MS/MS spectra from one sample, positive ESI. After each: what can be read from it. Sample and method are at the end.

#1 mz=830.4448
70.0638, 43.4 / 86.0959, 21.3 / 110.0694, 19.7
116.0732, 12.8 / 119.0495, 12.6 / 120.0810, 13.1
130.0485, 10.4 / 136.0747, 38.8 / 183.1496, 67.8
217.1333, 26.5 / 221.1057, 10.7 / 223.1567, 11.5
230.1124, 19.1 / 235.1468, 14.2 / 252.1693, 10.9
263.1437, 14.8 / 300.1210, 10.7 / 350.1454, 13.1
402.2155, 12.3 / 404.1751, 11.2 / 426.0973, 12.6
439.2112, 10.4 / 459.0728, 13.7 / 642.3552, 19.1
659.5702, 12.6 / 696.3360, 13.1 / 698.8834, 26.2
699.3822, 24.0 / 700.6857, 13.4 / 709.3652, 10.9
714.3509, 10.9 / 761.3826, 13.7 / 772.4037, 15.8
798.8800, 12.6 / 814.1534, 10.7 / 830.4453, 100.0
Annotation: Fragments with one fitting formula: 120.0810 C8H10N+, 86.0959 C5H12N+. Often a marker: 120.0810 (phenylalanine immonium), 86.0959 (leucine or isoleucine immonium); isomers are possible. Retention 633 s.

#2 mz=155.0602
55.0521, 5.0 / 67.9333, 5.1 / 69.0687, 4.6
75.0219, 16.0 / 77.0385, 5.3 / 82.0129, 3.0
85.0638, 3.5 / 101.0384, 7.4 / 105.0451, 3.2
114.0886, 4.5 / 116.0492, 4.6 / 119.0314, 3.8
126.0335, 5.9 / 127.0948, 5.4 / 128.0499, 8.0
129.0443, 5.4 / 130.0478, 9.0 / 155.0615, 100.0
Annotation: Tentative composition C10H7N2+. Retention 649 s.

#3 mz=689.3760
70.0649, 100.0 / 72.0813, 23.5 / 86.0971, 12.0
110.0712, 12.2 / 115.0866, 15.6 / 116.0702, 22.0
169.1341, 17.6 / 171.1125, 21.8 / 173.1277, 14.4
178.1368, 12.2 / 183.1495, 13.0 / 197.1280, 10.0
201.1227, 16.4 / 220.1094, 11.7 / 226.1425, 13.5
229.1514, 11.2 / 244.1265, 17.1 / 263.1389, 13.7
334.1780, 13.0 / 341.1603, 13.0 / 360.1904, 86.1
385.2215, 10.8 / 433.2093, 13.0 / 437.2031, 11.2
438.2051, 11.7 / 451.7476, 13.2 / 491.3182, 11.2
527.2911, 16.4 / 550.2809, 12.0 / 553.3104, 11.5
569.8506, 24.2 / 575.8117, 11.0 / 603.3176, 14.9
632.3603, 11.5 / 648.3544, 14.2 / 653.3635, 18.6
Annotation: Fragments with one fitting formula: 169.1341 C9H17N2O+, 116.0702 C5H10NO2+, 115.0866 C5H11N2O+, 110.0712 C5H8N3+, 86.0971 C5H12N+, 72.0813 C4H10N+, 70.0649 C4H8N+. Often a marker: 70.0649 (proline immonium); isomers are possible. Retention 649 s.

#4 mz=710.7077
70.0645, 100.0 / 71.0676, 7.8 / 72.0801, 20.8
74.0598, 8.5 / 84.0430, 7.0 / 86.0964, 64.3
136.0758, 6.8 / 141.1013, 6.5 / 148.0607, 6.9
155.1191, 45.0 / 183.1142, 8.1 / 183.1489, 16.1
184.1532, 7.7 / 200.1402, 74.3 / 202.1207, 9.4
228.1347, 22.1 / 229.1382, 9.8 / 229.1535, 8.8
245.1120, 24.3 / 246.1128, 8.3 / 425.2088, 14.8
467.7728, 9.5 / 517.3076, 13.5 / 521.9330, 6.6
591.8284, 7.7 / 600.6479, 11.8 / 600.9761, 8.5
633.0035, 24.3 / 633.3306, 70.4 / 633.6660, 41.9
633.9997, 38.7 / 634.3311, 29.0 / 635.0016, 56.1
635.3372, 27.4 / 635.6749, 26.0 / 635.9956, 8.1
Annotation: Neutral losses: C2H5NO2 to 635.6749. Fragments with one fitting formula: 136.0758 C8H10NO+, 86.0964 C5H12N+, 74.0598 C3H8NO+, 72.0801 C4H10N+, 70.0645 C4H8N+. Often a marker: 86.0964 (leucine or isoleucine immonium), 70.0645 (proline immonium); isomers are possible. Retention 654 s.

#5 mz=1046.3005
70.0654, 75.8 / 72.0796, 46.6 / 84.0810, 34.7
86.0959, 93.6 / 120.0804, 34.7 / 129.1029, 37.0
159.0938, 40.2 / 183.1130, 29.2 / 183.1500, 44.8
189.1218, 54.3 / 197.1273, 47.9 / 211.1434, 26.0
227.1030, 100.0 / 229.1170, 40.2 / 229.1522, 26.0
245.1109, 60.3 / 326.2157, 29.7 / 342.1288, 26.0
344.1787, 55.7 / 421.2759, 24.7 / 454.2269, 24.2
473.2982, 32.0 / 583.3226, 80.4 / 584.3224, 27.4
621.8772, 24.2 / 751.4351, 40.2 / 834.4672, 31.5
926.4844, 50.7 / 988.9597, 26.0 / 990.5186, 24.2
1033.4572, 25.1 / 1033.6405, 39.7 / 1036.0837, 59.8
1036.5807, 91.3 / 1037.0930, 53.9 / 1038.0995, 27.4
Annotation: Fragments with one fitting formula: 129.1029 C6H13N2O+, 120.0804 C8H10N+, 86.0959 C5H12N+, 84.0810 C5H10N+, 70.0654 C4H8N+. Often a marker: 120.0804 (phenylalanine immonium), 86.0959 (leucine or isoleucine immonium), 84.0810 (lysine or pipecolate immonium); isomers are possible. Retention 675 s.

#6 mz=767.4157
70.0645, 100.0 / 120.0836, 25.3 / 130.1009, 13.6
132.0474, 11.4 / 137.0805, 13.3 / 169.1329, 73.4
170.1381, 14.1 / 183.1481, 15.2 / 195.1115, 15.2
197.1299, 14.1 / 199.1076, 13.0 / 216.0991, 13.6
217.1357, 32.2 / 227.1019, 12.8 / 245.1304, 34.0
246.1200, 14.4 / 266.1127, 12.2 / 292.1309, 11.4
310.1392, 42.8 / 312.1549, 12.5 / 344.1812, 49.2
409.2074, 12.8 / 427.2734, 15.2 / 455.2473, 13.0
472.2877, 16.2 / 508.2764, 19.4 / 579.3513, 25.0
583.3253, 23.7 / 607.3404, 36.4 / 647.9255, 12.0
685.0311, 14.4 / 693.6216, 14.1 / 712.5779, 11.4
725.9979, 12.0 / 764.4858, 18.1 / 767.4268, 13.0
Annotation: Fragments with one fitting formula: 70.0645 C4H8N+. Often a marker: 70.0645 (proline immonium); isomers are possible. Retention 681 s.

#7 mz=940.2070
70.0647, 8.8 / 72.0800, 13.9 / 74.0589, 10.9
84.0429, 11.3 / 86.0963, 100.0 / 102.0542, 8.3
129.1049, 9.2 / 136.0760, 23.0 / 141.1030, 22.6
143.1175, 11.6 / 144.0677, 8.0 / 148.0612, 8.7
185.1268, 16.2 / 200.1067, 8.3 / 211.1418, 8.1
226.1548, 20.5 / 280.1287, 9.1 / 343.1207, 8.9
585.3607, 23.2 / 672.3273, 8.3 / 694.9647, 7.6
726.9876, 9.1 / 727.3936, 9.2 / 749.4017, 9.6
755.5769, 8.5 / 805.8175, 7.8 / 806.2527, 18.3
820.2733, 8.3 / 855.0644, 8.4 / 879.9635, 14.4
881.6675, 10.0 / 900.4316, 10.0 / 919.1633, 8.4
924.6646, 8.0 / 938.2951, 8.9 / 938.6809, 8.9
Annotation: Fragments with one fitting formula: 141.1030 C7H13N2O+, 136.0760 C8H10NO+, 102.0542 C4H8NO2+, 86.0963 C5H12N+, 72.0800 C4H10N+, 70.0647 C4H8N+. Often a marker: 136.0760 (tyrosine immonium), 86.0963 (leucine or isoleucine immonium); isomers are possible. Retention 689 s.

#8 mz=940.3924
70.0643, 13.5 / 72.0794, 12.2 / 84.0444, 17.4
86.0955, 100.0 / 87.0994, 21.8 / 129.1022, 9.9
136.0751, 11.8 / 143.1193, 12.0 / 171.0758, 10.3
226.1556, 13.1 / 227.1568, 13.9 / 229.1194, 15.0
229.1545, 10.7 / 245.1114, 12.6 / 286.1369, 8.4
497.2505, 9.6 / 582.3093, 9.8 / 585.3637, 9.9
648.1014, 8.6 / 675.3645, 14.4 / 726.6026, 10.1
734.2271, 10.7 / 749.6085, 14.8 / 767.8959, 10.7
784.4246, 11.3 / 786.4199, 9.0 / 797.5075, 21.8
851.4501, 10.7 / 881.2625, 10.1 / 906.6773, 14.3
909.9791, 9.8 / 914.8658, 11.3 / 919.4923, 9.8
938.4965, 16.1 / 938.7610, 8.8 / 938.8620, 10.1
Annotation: Fragments with one fitting formula: 171.0758 C7H11N2O3+, 84.0444 C4H6NO+, 70.0643 C4H8N+. Often a marker: 84.0444 (glutamate or glutamine fragment); isomers are possible. Retention 690 s.

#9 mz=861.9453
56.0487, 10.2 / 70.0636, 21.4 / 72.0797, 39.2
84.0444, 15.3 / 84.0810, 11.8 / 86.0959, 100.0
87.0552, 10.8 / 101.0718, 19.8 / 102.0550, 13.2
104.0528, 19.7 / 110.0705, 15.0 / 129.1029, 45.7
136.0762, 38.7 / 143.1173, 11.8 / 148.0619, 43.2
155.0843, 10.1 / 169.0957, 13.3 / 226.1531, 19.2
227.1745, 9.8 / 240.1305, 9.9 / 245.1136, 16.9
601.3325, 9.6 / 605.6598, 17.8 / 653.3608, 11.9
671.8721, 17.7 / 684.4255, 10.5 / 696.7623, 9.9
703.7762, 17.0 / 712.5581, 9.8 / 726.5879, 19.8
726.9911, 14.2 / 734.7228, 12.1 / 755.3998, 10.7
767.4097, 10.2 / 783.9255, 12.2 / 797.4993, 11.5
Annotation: Fragments with one fitting formula: 136.0762 C8H10NO+, 129.1029 C6H13N2O+, 110.0705 C5H8N3+, 102.0550 C4H8NO2+, 101.0718 C4H9N2O+, 87.0552 C3H7N2O+, 86.0959 C5H12N+, 84.0810 C5H10N+, 84.0444 C4H6NO+, 56.0487 C3H6N+. Often a marker: 136.0762 (tyrosine immonium), 110.0705 (histidine immonium), 86.0959 (leucine or isoleucine immonium); isomers are possible. Retention 691 s.

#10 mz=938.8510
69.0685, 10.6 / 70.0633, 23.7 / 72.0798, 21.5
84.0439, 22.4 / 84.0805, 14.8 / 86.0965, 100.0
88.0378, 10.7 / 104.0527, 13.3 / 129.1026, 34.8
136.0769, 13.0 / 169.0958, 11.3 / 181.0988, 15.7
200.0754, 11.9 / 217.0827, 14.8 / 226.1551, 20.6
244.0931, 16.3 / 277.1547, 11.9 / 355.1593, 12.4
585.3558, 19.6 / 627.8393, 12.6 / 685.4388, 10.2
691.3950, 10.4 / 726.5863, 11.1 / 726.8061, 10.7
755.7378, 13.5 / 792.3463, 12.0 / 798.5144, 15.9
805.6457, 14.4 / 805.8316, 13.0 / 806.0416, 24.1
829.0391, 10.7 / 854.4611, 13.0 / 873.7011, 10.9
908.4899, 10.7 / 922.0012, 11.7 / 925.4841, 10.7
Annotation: Fragments with one fitting formula: 129.1026 C6H13N2O+, 86.0965 C5H12N+, 84.0805 C5H10N+, 84.0439 C4H6NO+. Often a marker: 86.0965 (leucine or isoleucine immonium), 84.0439 (glutamate or glutamine fragment); isomers are possible. Retention 692 s.

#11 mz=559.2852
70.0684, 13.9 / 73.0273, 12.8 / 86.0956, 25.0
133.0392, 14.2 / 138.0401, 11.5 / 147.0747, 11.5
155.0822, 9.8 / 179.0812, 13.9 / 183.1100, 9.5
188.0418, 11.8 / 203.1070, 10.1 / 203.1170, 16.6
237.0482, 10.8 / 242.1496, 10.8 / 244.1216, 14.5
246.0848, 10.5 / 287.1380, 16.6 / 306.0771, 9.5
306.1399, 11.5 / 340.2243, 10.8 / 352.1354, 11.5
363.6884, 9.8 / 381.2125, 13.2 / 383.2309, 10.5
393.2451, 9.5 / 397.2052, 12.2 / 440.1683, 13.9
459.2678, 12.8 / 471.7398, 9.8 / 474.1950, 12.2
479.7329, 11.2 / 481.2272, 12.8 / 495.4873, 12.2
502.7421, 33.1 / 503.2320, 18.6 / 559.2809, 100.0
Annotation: Fragments with one fitting formula: 86.0956 C5H12N+. Often a marker: 86.0956 (leucine or isoleucine immonium); isomers are possible. Retention 697 s.

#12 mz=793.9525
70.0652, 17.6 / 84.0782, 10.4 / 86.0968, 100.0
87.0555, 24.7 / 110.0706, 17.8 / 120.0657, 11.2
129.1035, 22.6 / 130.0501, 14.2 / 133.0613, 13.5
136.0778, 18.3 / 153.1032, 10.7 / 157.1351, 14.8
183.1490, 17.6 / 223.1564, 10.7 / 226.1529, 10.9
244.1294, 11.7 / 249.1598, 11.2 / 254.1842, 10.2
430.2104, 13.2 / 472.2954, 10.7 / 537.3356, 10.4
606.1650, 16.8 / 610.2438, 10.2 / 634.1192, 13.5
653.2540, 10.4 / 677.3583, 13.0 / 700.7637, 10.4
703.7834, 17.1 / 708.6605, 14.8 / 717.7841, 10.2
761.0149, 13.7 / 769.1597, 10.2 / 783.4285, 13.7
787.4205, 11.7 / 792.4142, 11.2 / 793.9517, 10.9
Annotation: Fragments with one fitting formula: 153.1032 C8H13N2O+, 130.0501 C5H8NO3+, 120.0657 C4H10NO3+, 110.0706 C5H8N3+, 87.0555 C3H7N2O+, 86.0968 C5H12N+, 70.0652 C4H8N+. Often a marker: 110.0706 (histidine immonium), 86.0968 (leucine or isoleucine immonium), 70.0652 (proline immonium); isomers are possible. Retention 700 s.

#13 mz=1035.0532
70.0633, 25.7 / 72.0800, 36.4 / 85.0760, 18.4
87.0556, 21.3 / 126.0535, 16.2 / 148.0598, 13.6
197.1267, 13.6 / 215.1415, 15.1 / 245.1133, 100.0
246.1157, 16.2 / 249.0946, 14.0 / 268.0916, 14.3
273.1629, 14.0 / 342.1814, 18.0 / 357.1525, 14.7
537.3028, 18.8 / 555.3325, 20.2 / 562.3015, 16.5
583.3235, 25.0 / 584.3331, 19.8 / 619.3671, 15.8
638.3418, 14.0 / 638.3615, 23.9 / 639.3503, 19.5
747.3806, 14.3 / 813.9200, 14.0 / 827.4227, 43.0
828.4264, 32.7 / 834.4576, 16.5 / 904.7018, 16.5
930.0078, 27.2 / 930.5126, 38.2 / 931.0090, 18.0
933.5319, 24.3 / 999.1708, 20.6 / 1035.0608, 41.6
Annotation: Fragments with one fitting formula: 87.0556 C3H7N2O+, 85.0760 C4H9N2+, 72.0800 C4H10N+. Retention 705 s.

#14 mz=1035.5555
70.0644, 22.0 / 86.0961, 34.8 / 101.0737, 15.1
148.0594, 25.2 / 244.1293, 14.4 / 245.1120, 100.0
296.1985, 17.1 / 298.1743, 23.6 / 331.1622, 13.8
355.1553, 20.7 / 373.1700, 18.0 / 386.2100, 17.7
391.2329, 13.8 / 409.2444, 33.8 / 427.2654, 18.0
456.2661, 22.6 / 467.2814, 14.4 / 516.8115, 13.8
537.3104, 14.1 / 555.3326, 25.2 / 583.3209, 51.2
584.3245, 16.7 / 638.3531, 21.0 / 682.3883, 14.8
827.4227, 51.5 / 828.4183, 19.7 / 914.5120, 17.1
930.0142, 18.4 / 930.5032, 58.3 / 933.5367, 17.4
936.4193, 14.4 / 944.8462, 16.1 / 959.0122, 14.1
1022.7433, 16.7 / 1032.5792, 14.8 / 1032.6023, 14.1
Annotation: Fragments with one fitting formula: 86.0961 C5H12N+, 70.0644 C4H8N+. Often a marker: 86.0961 (leucine or isoleucine immonium), 70.0644 (proline immonium); isomers are possible. Retention 706 s.

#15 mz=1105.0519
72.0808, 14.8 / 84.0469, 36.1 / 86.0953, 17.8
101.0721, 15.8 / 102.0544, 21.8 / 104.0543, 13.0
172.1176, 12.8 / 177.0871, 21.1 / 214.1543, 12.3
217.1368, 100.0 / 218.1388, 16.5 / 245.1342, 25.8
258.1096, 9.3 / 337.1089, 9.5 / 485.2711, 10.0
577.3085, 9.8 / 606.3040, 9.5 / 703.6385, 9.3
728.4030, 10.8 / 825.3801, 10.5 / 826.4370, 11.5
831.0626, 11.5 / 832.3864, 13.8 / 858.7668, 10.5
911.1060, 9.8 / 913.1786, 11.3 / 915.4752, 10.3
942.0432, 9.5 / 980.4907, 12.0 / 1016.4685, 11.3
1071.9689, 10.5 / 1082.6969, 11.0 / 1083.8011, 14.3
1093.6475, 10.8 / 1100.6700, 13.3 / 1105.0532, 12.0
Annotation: Fragments with one fitting formula: 102.0544 C4H8NO2+, 72.0808 C4H10N+. Retention 718 s.

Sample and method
Organism or sample type: Pseudomonas aeruginosa
MS platform: timsTOF Pro
This injection: strain: isolate ZG316717; time: grown to OD600 about 2; method: reversed-phase C18 LC-MS, ESI positive, timsTOF Pro; medium: LB medium; material: bacterial cell pellet; extract: methanol
Title: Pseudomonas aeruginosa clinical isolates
Tags: Pseudomonas aeruginosa
Repository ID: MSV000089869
